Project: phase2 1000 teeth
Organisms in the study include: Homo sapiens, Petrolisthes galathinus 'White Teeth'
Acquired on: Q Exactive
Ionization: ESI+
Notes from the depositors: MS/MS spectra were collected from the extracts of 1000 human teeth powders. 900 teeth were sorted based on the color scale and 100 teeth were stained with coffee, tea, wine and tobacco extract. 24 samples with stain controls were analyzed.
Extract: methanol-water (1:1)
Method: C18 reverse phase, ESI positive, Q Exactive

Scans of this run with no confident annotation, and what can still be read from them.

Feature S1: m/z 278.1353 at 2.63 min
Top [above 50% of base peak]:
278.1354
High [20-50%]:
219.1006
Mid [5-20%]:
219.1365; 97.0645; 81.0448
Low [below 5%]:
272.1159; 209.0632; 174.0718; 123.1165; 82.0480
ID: Composition C13H21NNaO4+; not identified further. This ion alone may not settle the call.

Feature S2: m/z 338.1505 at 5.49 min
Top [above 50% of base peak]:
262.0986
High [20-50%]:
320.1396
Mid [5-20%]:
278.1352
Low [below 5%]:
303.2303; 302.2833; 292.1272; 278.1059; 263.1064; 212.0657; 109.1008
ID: Precursor loses H2O to 320.1396. Ranked ion formulas (unconfirmed): C16H21FN3O4+ (score 0.68, explains 75%); C17H25NO4P+ (score 0.22, explains 67%); C18H25ClNO3+ (score 0.09, explains 67%). The first would be C16H20FN3O4 as [M+H]+. Under C16H21FN3O4+: peaks explained: 320.1396 C16H19FN3O3+, 262.0986 C13H13FN3O2+.

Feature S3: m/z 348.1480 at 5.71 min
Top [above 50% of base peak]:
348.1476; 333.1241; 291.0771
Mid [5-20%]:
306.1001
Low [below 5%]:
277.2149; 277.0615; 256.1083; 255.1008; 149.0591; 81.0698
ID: No annotation.

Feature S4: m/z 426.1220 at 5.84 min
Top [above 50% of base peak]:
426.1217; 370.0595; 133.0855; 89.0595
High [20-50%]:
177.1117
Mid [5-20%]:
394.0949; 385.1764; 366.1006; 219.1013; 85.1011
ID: Precursor loses CH4O to 394.0949, C4H8 to 370.0595, C2H4O2 to 366.1006. Fragments with one fitting formula: 133.0855 C6H13O3+, 89.0595 C4H9O2+, 85.1011 C6H13+. Often a marker: 133.0855 (polyethylene glycol unit), 89.0595 (polyethylene glycol unit); isomers are possible.

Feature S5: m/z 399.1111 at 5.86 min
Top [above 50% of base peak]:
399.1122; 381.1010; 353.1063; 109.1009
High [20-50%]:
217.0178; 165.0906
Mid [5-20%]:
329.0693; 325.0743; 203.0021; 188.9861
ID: Precursor loses H2O to 381.1010, CH2O2 to 353.1063. Ranked ion formulas (unconfirmed): C14H23O13+ (score 0.70, explains 92%); C20H25Cl2O4+ (score 0.16, explains 93%); C23H21NaO3P+ (score 0.11, explains 97%). Under C14H23O13+: fragments: 381.1010 C14H21O12+, 353.1063 C13H21O11+, 329.0693 C10H17O12+, 325.0743 C11H17O11+, 217.0178 C4H9O10+, 203.0021 C3H7O10+, 165.0906 C10H13O2+, 109.1009 C8H13+.

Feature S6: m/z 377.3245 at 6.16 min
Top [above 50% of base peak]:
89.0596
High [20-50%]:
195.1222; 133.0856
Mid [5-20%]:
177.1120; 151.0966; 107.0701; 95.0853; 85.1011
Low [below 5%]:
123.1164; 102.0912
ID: [M+H]+ of C21H44O5; a weak lead is 2-[2-[2-(2-tridecoxyethoxy)ethoxy]ethoxy]ethanol, CCCCCCCCCCCCCOCCOCCOCCOCCO or something close to it. Likely class: Organooxygen compounds. Estimated probability 0.62.
Ranked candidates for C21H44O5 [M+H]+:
  2-[2-[2-(2-tridecoxyethoxy)ethoxy]ethoxy]ethanol, CCCCCCCCCCCCCOCCOCCOCCOCCO 0.62
  something else 0.38
Annotated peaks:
  195.1222 C8H19O5+
  151.0966 C6H15O4+
  123.1164 C9H15+
  107.0701 C4H11O3+
  95.0853 C7H11+
  85.1011 C6H13+
